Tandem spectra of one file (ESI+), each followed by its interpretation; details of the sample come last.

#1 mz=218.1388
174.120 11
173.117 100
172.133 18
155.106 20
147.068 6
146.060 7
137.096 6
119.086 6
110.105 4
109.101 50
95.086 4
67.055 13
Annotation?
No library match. No formula scored well. Fragments with one fitting formula: 109.101 C8H13+, 67.055 C5H7+. Retention 565 s.

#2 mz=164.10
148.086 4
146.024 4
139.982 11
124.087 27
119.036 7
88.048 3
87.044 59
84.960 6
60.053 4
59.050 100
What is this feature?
Tentative composition C7H15O4+. The selected precursor is its M+1 isotope peak. (p = 0.65). Retention 573 s.

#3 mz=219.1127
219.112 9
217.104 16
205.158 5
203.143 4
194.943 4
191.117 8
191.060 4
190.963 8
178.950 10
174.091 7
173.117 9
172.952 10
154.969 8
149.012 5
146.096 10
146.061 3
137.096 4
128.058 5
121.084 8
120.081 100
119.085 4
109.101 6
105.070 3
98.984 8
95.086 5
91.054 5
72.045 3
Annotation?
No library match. No formula scored well. Fragments with one fitting formula: 120.081 C8H10N+, 109.101 C8H13+. Often a marker: 120.081 (phenylalanine immonium); isomers are possible. Retention 578 s.

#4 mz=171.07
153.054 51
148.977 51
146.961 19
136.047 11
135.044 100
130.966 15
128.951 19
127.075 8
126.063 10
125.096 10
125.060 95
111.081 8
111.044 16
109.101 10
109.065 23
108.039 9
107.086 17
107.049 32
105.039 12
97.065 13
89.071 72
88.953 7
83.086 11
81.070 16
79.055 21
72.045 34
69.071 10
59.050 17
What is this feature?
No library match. No formula scored well. Fragments with one fitting formula: 111.081 C7H11O+, 109.101 C8H13+, 109.065 C7H9O+, 107.086 C8H11+, 97.065 C6H9O+, 83.086 C6H11+, 81.070 C6H9+, 79.055 C6H7+, 69.071 C5H9+. Retention 582 s.

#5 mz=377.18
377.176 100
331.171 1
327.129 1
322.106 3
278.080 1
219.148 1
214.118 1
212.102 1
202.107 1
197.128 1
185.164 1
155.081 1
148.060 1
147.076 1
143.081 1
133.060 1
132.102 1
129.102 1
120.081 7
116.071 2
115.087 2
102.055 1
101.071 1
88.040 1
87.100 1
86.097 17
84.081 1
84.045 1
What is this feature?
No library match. No formula scored well. Fragments with one fitting formula: 132.102 C6H14NO2+, 120.081 C8H10N+, 116.071 C5H10NO2+, 115.087 C5H11N2O+, 102.055 C4H8NO2+, 88.040 C3H6NO2+, 86.097 C5H12N+, 84.081 C5H10N+, 84.045 C4H6NO+. Often a marker: 120.081 (phenylalanine immonium), 86.097 (leucine or isoleucine immonium); isomers are possible. Retention 583 s.

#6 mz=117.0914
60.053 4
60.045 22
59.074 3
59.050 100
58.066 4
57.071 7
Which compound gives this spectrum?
Possibly a dimer of the ion at 59.050. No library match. No formula scored well. Fragments with one fitting formula: 60.045 C2H6NO+, 59.050 C3H7O+, 57.071 C4H9+. Retention 584 s.

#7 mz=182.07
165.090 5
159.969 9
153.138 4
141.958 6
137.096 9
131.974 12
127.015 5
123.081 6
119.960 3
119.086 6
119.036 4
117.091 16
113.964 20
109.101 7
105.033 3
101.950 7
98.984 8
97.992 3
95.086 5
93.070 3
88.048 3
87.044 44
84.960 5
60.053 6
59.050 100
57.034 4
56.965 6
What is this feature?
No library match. No formula scored well. Fragments with one fitting formula: 119.086 C9H11+, 117.091 C6H13O2+, 87.044 C4H7O2+, 59.050 C3H7O+. Retention 586 s.

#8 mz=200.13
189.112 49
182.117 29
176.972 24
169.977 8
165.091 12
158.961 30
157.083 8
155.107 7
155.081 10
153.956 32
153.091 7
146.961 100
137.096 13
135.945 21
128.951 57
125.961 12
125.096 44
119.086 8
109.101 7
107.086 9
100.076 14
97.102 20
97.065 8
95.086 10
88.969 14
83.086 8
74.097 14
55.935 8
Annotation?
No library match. No formula scored well. Fragments with one fitting formula: 125.096 C8H13O+, 109.101 C8H13+, 107.086 C8H11+, 100.076 C5H10NO+, 97.102 C7H13+, 97.065 C6H9O+, 95.086 C7H11+, 83.086 C6H11+, 74.097 C4H12N+. Retention 587 s.

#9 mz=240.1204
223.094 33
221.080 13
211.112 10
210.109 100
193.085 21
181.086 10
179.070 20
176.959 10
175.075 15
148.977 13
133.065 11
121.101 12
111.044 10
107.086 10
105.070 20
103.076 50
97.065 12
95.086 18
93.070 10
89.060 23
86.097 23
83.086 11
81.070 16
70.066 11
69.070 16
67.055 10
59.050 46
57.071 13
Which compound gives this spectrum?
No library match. No formula scored well. Fragments with one fitting formula: 103.076 C5H11O2+, 97.065 C6H9O+, 95.086 C7H11+, 89.060 C4H9O2+, 86.097 C5H12N+, 83.086 C6H11+, 81.070 C6H9+, 70.066 C4H8N+, 69.070 C5H9+, 67.055 C5H7+, 59.050 C3H7O+. Often a marker: 89.060 (polyethylene glycol unit), 86.097 (leucine or isoleucine immonium); isomers are possible. Retention 588 s.

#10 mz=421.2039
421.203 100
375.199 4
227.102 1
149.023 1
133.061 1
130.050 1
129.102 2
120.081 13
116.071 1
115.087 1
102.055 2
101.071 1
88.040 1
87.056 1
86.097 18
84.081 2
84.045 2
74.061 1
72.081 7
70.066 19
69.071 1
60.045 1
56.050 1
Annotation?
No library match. No formula scored well. Fragments with one fitting formula: 129.102 C6H13N2O+, 120.081 C8H10N+, 116.071 C5H10NO2+, 115.087 C5H11N2O+, 102.055 C4H8NO2+, 88.040 C3H6NO2+, 86.097 C5H12N+, 84.081 C5H10N+, 84.045 C4H6NO+, 74.061 C3H8NO+, 72.081 C4H10N+, 70.066 C4H8N+, 69.071 C5H9+, 56.050 C3H6N+. Often a marker: 120.081 (phenylalanine immonium), 86.097 (leucine or isoleucine immonium), 70.066 (proline immonium); isomers are possible. Retention 591 s.

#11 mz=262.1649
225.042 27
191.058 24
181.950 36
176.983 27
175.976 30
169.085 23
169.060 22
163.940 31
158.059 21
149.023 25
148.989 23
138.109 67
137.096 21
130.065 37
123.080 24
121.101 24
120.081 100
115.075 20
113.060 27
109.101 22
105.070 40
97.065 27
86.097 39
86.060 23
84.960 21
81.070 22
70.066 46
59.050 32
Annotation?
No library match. No formula scored well. Fragments with one fitting formula: 113.060 C6H9O2+, 109.101 C8H13+, 97.065 C6H9O+, 86.097 C5H12N+, 86.060 C4H8NO+, 81.070 C6H9+, 70.066 C4H8N+, 59.050 C3H7O+. Often a marker: 86.097 (leucine or isoleucine immonium), 70.066 (proline immonium); isomers are possible. Retention 593 s.

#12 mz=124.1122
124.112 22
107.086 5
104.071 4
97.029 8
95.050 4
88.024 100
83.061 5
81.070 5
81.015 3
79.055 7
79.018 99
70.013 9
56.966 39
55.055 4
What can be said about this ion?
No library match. No formula scored well. Fragments with one fitting formula: 81.070 C6H9+, 79.055 C6H7+. Retention 596 s.

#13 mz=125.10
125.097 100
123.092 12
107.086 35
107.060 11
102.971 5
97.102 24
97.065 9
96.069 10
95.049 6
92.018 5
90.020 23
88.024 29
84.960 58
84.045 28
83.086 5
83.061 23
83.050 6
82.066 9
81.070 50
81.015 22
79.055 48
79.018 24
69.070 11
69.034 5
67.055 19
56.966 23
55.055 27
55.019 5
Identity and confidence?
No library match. No formula scored well. Retention 597 s.

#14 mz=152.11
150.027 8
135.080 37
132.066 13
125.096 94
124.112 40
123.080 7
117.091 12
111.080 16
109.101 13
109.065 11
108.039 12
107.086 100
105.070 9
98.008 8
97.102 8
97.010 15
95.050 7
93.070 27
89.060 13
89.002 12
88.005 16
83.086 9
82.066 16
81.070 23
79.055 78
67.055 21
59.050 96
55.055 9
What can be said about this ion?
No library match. No formula scored well. Retention 598 s.

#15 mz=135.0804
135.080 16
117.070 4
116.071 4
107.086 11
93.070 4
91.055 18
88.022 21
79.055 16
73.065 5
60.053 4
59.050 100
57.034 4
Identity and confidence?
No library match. No formula scored well. Fragments with one fitting formula: 107.086 C8H11+, 91.055 C7H7+, 79.055 C6H7+, 73.065 C4H9O+, 59.050 C3H7O+. Often a marker: 91.055 (benzyl or tropylium); isomers are possible. Retention 598 s.

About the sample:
Source: Nostoc punctiforme
Instrument: Q Exactive
Preparation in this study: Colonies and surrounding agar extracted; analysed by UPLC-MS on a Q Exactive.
Medium: BG110 agar (no nitrogen)
Genotype: pks2 knockout
Extract: colony and surrounding agar
Strain: ATCC 29133 (PCC 73102)
Title: Nostoc punctiforme ATCC 29133
Accession: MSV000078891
